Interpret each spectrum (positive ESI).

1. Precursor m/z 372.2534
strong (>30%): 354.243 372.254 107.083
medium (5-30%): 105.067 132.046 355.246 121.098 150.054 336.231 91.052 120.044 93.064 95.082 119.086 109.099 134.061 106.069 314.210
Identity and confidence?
Losses from the precursor: H2O to 354.243, 2 H2O to 336.231. No confident formula. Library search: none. RT 1578 s.

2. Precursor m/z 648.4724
strong (>30%): 648.469 [C34H66NO10+ precursor] 631.445 [C34H63O10+ (NH3 lost)]
medium (5-30%): 632.447 491.279 [C24H43O10+ (C10H23N lost)] 305.239 291.232 [C19H31O2+] 121.063 [C8H9O+] 492.290 633.442
weak (<5%): 555.377 646.367 628.501 646.527 311.151 443.248 349.285 [C26H37+] 114.084 356.232
Best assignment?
Likely formula C34H62O10 ([M+NH4]+, ion C34H66NO10+). This scan alone may not settle the call. RT 1582 s.
Candidates for C34H62O10 [M+NH4]+, with the chance of each: CCCCCCCCCCc1ccc(OCCOCCOCCOCCOCCOCCOCCOCCOCCO)cc1 (in silico) (0.12); CCC(C)(C)c1ccc(OCCOCCOCCOCCOCCOCCOCCOCCOCCO)c(C(C)(C)CC)c1 (0.05); not listed (0.83)

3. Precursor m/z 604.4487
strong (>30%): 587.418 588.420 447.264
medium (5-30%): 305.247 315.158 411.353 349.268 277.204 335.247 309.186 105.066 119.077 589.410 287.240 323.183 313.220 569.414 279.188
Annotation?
Losses from the precursor: NH3 to 587.418. No confident formula. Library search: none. RT 1588 s.

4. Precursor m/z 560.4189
strong (>30%): 543.387 [C30H55O8+ (NH3 lost)] 403.228 [C20H35O8+ (C10H23N lost)] 560.412 [C30H58NO8+ precursor] 544.381 [C29H54NO8+ (CH4 lost)]
medium (5-30%): 305.246 [C20H33O2+] 291.235 121.060 321.243 349.272 404.238 545.408 335.262 277.216 [C18H29O2+] 91.054 [C7H7+] 133.080 269.172 [C15H25O4+] 315.183 279.166
What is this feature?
Ion formula probably C30H58NO8+. This scan alone may not settle the call. RT 1596 s.

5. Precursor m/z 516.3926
strong (>30%): 359.206 [C18H31O7+ (C10H23N lost)] 499.360 [C28H51O7+ (NH3 lost)] 500.357 [C27H50NO7+ (CH4 lost)]
medium (5-30%): 105.068 [C8H9+] 291.233 514.334 305.241 315.191 355.210 459.321 460.314 349.264 360.203 [C17H30NO7+ (C11H24 lost)] 481.348 [C28H49O6+ (H2O + NH3 lost)] 133.085 335.252 107.082 501.364
Best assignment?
Ion formula probably C28H54NO7+. This scan alone may not settle the call. RT 1603 s.

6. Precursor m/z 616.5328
strong (>30%): 598.519 [C39H68NO3+ (H2O lost)] 599.522 616.530 [C39H70NO4+ precursor]
medium (5-30%): 100.073 600.527
What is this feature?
Likely formula C39H69NO4 ([M+H]+, ion C39H70NO4+). RT 1604 s.

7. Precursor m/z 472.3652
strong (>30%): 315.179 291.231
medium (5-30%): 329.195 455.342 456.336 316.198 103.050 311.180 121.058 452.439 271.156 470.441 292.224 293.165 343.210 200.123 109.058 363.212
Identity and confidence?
Ion formula probably C26H50NO6+. This scan alone may not settle the call. RT 1614 s.

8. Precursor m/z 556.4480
strong (>30%): 539.415 [C28H59O9+ (NH3 lost)]
medium (5-30%): 540.419 371.227 [C16H35O9+ (C12H27N lost)] 301.270 [C18H37O3+] 302.277 541.418 300.148 133.089 327.202 [C14H31O8+] 543.389 372.237 538.384 283.182
weak (<5%): 309.188 279.194 [C17H27O3+] 305.253
Annotation?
[M+NH4]+ of C28H58O9; a weak lead is Octaethylene glycol monododecyl ether, CCCCCCCCCCCCOCCOCCOCCOCCOCCOCCOCCOCCO or something close to it. RT 1623 s.
Candidates for C28H58O9 [M+NH4]+, with the chance of each: Octaethylene glycol monododecyl ether, CCCCCCCCCCCCOCCOCCOCCOCCOCCOCCOCCOCCO (0.65); not listed (0.35)

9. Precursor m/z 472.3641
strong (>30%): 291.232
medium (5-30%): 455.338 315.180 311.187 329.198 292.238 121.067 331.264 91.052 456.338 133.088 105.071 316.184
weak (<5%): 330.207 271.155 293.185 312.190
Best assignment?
Likely formula C26H46O6 ([M+NH4]+, ion C26H50NO6+). Much of the strong signal is not assigned to this ion. RT 1627 s.

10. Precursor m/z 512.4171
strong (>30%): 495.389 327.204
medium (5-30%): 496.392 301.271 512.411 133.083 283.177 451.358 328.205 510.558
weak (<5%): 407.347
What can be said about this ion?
Losses from the precursor: NH3 to 495.389. Ranked ion formulas (unconfirmed): C32H54N3O2+ (score 0.39, explains 76%). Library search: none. RT 1632 s.

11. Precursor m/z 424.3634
strong (>30%): 407.340 [C22H47O6+ (NH3 lost)]
medium (5-30%): 408.341 133.083
weak (<5%): 365.192 363.305 [C20H43O5+ (C2H7NO lost)] 301.266
Identity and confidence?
Likely Laureth-5, CCCCCCCCCCCCOCCOCCOCCOCCOCCO or a close isomer (C22H46O6, [M+NH4]+). This scan alone may not settle the call. RT 1642 s.
Candidates for C22H46O6 [M+NH4]+, with the chance of each: Laureth-5, CCCCCCCCCCCCOCCOCCOCCOCCOCCO (0.74); CCCCCCCCC(C)CCOCCOCCOCCOCCOCCO (0.03); not listed (0.23)

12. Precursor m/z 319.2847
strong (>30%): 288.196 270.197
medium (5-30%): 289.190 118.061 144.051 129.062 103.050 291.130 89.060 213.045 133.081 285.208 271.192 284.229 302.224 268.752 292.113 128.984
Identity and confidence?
Ion formula probably C18H39O4+. This scan alone may not settle the call. Much of the strong signal is not assigned to this ion. RT 1650 s.

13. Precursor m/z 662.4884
strong (>30%): 662.481 [C35H68NO10+ precursor] 645.457 [C35H65O10+ (NH3 lost)]
medium (5-30%): 357.240 [C23H33O3+] 569.402 [C32H57O8+ (C3H11NO2 lost)] 291.229 [C19H31O2+] 335.261 329.169 443.261 646.467 570.407 529.383 [C33H53O5+ (C2H15NO5 lost)] 121.064 [C8H9O+] 105.066
weak (<5%): 317.242 273.222 [C19H29O+] 627.428 299.178 [C23H23+] 511.369
Identity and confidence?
Ion formula probably C35H68NO10+. RT 1658 s.

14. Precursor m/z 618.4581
strong (>30%): 618.456 [C33H64NO9+ precursor] 601.433 [C33H61O9+ (NH3 lost)] 291.232 [C19H31O2+] 525.379 [C30H53O7+ (C3H11NO2 lost)] 399.240
medium (5-30%): 602.440 598.512 526.387 [C26H56NO9+ (C7H8 lost)] 335.257 [C21H35O3+] 616.525 313.197 292.233 317.246 [C21H33O2+] 599.514 359.202 [C18H31O7+] 583.421 [C33H59O8+ (H2O + NH3 lost)] 119.082 467.343
Annotation?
Ion formula probably C33H64NO9+. RT 1668 s.

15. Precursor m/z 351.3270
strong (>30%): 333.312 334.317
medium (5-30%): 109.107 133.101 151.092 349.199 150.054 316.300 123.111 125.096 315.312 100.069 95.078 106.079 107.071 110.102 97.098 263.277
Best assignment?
Losses from the precursor: H2O to 333.312. No confident formula. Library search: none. RT 1685 s.

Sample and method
Species: Streptomyces
Mass spectrometer: micrOTOF-Q II
Material: bacterial culture extract
Medium: A1 liquid medium
Method: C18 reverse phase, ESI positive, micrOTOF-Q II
Extract: ethyl acetate
Setting: deep sea
Insecticidal activity class: C
Title: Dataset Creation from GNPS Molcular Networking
Keywords: Marine, Bacteria
